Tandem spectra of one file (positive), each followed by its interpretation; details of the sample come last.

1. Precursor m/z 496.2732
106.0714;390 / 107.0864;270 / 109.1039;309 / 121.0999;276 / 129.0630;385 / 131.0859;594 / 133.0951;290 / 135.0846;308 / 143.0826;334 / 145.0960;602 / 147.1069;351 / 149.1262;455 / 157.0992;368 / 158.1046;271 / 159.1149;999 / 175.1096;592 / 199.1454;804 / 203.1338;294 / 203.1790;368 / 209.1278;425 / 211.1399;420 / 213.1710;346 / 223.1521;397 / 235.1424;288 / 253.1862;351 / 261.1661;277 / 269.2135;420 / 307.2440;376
Best ion formula, uncertain: C26H42NO6S+. This scan alone may not settle the call. RT = 1009 s

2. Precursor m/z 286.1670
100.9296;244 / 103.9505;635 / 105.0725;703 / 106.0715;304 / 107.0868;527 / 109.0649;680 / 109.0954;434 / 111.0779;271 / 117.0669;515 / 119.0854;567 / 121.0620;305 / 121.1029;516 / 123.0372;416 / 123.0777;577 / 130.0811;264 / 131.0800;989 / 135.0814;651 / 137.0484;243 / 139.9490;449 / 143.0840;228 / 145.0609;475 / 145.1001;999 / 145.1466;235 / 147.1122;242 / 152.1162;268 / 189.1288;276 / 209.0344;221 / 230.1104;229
Mass differences fit C2H8NO4P to 145.1466. Low-mass fragments fit 135.0814 C9H11O+, 119.0854 C9H11+, 107.0868 C8H11+. RT = 989 s

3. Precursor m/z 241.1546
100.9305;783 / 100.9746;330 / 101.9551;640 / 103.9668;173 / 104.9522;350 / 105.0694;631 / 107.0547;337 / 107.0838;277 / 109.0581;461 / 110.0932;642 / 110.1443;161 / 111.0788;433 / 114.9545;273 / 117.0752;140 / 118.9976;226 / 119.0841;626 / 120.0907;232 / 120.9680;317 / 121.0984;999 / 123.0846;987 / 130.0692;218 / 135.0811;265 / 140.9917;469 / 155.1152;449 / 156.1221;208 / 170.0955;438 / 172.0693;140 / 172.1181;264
Best ion formula, uncertain: C12H21N2O3+. Some main peaks are unassigned, so the spectrum may be mixed. RT = 994 s

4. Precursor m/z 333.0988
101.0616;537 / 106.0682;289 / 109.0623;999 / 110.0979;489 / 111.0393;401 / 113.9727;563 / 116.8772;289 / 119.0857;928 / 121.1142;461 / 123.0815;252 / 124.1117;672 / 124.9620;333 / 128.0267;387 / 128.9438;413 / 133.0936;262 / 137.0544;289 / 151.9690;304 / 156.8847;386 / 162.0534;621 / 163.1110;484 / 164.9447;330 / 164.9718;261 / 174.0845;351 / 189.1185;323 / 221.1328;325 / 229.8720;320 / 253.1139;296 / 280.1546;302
Low-mass fragments fit 124.1117 C8H14N+, 119.0857 C9H11+. RT = 998 s

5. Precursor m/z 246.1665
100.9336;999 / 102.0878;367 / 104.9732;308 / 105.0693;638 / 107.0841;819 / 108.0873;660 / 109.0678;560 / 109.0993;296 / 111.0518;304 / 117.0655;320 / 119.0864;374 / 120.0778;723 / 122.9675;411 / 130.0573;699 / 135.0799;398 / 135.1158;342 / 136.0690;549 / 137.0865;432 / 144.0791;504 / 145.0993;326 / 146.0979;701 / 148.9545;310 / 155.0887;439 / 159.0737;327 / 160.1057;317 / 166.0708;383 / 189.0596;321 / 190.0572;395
Unassigned. RT = 1012 s

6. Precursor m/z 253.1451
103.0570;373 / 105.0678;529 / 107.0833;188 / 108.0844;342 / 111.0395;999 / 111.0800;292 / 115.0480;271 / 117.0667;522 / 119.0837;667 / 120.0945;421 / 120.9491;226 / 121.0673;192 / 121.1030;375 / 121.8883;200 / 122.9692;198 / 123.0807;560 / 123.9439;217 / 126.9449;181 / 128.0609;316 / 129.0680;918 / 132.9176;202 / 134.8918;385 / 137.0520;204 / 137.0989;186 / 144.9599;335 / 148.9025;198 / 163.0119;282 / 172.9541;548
Best ion formula, uncertain: C14H21O4+. This spectrum alone may not be enough to confirm it. Some main peaks are unassigned, so the spectrum may be mixed. RT = 988 s

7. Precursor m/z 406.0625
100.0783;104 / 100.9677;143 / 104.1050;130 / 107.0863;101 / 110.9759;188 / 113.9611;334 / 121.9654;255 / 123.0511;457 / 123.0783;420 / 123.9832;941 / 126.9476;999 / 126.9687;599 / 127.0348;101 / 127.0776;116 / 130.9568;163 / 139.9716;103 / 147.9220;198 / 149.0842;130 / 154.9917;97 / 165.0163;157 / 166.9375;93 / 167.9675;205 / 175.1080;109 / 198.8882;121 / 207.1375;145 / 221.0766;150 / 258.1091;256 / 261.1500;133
Low-mass fragments fit 107.0863 C8H11+. RT = 995 s

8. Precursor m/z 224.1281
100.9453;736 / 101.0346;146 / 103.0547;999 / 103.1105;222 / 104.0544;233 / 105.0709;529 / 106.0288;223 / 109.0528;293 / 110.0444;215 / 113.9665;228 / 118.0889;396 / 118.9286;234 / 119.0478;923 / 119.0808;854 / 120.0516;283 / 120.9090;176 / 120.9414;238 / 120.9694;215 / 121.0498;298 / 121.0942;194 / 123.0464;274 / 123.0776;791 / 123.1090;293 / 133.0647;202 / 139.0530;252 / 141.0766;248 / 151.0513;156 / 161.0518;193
Best ion formula, uncertain: C12H18NO3+. Some main peaks are unassigned, so the spectrum may be mixed. RT = 992 s

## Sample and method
Listed for the study as a whole: rat, mouse
MS platform: 6530 QTOF/MS
Preparation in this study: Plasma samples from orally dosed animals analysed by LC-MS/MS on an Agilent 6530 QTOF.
Sample metadata: material: plasma; time: 4 h
Data set: sildenafil oral dosing in vivo data at rat, mouse
